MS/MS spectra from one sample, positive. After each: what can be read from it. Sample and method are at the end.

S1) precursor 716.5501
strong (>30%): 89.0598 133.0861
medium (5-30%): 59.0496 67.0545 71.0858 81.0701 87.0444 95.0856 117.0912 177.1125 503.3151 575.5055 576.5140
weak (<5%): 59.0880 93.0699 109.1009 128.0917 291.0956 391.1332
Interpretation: Main product ions: 133.0861 C6H13O3+, 89.0598 C4H9O2+. Tentatively CCCCCCCCCCCCCCOCCOCCOCCOCCOCCOCCOCCOCCOCCOCCOCCO or a related isomer (C36H74O12, [M+NH4]+). Likely class: Organooxygen compounds. tR 457 s.
Possible structures for C36H74O12 [M+NH4]+ (probability): CCCCCCCCCCCCCCOCCOCCOCCOCCOCCOCCOCCOCCOCCOCCOCCO (0.56); none of these (0.44)

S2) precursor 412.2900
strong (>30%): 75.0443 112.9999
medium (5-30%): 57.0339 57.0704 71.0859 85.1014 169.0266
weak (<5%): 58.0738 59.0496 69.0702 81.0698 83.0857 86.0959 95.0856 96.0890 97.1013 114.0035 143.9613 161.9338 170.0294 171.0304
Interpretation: Tentative composition C23H42NO3S+. This scan alone may not settle the call. Some main peaks are unassigned, so the spectrum may be mixed. tR 460 s.

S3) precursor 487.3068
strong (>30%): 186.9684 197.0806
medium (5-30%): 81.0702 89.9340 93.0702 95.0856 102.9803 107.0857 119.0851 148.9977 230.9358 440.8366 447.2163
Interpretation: Tentative composition C29H43O6+. This scan alone may not settle the call. tR 462 s.

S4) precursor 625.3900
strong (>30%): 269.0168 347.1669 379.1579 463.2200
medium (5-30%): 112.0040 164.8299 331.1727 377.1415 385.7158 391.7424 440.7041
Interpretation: No confident formula. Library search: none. tR 473 s.

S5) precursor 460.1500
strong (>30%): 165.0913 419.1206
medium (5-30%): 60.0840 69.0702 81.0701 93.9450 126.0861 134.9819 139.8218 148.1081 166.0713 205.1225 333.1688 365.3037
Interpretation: Small ions: 148.1081 C5H14N3O2+, 81.0701 C6H9+, 69.0702 C5H9+. No confident formula. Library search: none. tR 476 s.

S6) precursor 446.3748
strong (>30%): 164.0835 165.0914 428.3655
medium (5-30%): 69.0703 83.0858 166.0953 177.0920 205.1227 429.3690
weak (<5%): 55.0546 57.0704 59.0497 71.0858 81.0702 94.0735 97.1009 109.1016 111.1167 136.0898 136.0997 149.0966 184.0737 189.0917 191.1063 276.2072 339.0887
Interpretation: Mass differences fit H2O to 428.3655. Small ions: 83.0858 C6H11+, 69.0703 C5H9+. Formula candidates: C27H48N3O2+ 0.48; C25H53NO3P+ 0.11. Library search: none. tR 523 s.

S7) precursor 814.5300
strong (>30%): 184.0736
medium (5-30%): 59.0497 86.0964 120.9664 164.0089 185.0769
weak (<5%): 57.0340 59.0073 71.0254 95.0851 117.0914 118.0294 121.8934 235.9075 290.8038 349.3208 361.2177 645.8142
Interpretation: Small ions: 86.0964 C5H12N+, 59.0497 C3H7O+. No confident formula. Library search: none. tR 523 s.

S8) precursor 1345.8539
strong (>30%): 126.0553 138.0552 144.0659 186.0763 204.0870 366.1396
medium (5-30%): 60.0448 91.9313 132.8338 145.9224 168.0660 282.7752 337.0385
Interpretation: Small ions: 168.0660 C8H10NO3+, 144.0659 C6H10NO3+, 138.0552 C7H8NO2+, 126.0553 C6H8NO2+, 60.0448 C2H6NO+. No confident formula. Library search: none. tR 527 s.

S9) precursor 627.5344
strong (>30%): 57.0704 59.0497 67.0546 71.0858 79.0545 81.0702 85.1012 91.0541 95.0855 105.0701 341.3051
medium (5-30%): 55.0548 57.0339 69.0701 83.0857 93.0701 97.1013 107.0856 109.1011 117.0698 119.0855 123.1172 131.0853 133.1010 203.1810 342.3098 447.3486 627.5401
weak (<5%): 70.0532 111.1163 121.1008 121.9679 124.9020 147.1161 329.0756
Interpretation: Tentative composition C41H71O4+. tR 549 s.

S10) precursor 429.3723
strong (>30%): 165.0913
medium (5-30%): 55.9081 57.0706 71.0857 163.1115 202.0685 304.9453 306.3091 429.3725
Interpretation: Tentative composition C29H49O2+. tR 607 s.
Possible structures for C29H48O2 [M+H]+ (probability): Cc1c(C)c2c(c(C)c1O)C=CC(C)(CCCC(C)CCCC(C)CCCC(C)C)O2 (0.30); Cc1c(C)c2c(c(C)c1O)CCC(C)(CCCC(C)CCCC(C)CCC1CC1C)O2 (0.06); none of these (0.64)

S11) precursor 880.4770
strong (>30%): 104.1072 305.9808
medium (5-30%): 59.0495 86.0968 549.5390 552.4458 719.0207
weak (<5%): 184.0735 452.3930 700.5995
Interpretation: Small ions: 104.1072 C5H14NO+, 86.0968 C5H12N+, 59.0495 C3H7O+. Commonly read as 104.1072 (choline), though other structures fit. No confident formula. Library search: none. tR 705 s.

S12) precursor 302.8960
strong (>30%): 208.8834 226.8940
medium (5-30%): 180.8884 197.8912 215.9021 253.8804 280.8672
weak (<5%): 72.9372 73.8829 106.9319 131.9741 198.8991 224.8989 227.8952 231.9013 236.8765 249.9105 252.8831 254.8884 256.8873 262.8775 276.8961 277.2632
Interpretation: Likely inorganic or metal-containing ion. tR 729 s.

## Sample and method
Species: Mus musculus
Instrument: Q Exactive
Run details: material: colon; extract: methanol-water (1:1); method: reverse phase C18, positive ESI, Q Exactive
Data set: ABX 3D Mouse Plates 1-16
